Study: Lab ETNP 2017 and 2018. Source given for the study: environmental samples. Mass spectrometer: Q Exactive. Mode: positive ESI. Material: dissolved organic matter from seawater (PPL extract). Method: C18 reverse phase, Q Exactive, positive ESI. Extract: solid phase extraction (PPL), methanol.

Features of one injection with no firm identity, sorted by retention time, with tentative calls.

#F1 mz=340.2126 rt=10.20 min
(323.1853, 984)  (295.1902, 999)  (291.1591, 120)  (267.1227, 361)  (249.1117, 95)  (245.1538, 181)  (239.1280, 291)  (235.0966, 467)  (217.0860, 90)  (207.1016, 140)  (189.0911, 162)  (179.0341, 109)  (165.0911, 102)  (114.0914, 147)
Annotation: Mass differences fit NH3 to 323.1853, CH3NO to 295.1902. Likely formula C18H26O5 ([M+NH4]+, ion C18H30NO5+).

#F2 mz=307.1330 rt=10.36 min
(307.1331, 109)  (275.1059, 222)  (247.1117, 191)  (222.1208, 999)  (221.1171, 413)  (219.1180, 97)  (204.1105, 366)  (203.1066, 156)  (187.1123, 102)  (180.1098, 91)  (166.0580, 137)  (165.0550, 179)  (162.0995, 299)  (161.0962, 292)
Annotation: Mass differences fit CH4O to 275.1059, C2H4O2 to 247.1117. Best ion formula, uncertain: C20H19O3+. A better scan would help confirm this.

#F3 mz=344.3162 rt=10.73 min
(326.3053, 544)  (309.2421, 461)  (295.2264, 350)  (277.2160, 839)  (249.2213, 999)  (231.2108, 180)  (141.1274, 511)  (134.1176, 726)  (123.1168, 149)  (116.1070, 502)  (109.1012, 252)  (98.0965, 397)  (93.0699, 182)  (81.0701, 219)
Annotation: Mass differences fit H2O to 326.3053. Likely formula C20H41NO3 ([M+H]+, ion C20H42NO3+). A better scan would help confirm this.
Possible structures for C20H41NO3 [M+H]+ (probability): N,N-bis(2-hydroxyethyl)hexadecanamide, CCCCCCCCCCCCCCCC(=O)N(CCO)CCO (0.16); 2-(2-hydroxyethylamino)ethyl hexadecanoate, CCCCCCCCCCCCCCCC(=O)OCCNCCO (in silico) (0.03); none of these (0.81)

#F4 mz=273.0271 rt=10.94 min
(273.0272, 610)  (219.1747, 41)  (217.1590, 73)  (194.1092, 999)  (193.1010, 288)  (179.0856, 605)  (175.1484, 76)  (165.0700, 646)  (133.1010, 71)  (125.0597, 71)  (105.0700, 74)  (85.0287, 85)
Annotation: Best ion formula, uncertain: C15H14Br+.

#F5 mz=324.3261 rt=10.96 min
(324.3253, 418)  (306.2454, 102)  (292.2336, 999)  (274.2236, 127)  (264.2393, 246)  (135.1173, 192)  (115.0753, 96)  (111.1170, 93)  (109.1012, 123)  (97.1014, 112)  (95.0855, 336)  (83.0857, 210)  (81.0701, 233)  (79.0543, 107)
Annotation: Assigned ions: 95.0855 C7H11+, 83.0857 C6H11+, 81.0701 C6H9+. Best ion formula, uncertain: C21H42NO+.

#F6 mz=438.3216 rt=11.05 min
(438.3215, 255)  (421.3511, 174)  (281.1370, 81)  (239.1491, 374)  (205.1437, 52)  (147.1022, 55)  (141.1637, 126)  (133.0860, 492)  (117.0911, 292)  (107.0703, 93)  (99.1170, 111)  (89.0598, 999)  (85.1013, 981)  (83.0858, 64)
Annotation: Low-mass fragments fit 141.1637 C10H21+, 133.0860 C6H13O3+, 117.0911 C6H13O2+, 107.0703 C4H11O3+, 99.1170 C7H15+, 89.0598 C4H9O2+, 85.1013 C6H13+, 83.0858 C6H11+. Formula candidates: C25H44NO5+ (80% of fragment height). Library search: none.

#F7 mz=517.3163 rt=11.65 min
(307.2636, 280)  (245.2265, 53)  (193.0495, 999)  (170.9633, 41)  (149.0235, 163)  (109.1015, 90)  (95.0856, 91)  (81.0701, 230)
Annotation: Likely formula C30H44O7 ([M+H]+, ion C30H45O7+).

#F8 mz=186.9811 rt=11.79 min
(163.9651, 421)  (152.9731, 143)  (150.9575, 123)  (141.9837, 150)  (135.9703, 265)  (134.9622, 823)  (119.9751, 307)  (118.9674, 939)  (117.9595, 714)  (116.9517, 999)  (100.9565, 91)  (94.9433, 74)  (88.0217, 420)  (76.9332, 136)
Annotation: Reads as inorganic or metal-containing ion.

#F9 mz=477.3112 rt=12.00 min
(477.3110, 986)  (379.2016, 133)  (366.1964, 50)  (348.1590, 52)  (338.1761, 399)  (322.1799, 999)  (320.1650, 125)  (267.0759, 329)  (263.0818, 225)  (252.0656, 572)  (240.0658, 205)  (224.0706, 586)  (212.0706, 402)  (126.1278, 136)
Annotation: Formula candidates: C30H41N2O3+ (95% of fragment height). If right, neutral C30H40N2O3, [M+H]+. Assuming C30H41N2O3+: fragment formulas: 322.1799 C21H24NO2+, 252.0656 C15H10NO3+, 224.0706 C14H10NO2+. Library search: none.

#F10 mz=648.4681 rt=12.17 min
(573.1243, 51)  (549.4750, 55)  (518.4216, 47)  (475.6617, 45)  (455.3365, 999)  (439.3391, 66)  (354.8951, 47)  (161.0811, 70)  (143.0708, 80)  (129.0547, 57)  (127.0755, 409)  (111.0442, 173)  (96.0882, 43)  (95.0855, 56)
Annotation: Low-mass fragments fit 143.0708 C7H11O3+, 129.0547 C6H9O3+, 127.0755 C7H11O2+, 111.0442 C6H7O2+, 95.0855 C7H11+. Formula candidates: C34H66NO10+ (73% of fragment height). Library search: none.

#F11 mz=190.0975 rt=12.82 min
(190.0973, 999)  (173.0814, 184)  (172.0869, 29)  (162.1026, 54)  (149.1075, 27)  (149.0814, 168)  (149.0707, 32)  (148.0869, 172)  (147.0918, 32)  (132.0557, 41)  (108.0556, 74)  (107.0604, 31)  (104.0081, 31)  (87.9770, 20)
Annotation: Mass differences fit H2O to 172.0869, CO to 162.1026, C2H2O to 148.0869, HNCO to 147.0918. Likely formula C10H11N3O ([M+H]+, ion C10H12N3O+).
Possible structures for C10H11N3O [M+H]+ (probability): Cc1cc(C)n2c(=O)cc(C)nc2n1 (in silico) (0.10); none of these (0.90)

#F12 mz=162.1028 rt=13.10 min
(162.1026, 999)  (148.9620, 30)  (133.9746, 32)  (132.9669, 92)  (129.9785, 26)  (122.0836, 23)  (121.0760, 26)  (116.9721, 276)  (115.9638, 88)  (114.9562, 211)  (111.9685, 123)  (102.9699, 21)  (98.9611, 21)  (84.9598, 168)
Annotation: The ion is C9H12N3+. Another ion of the same compound would help confirm this.
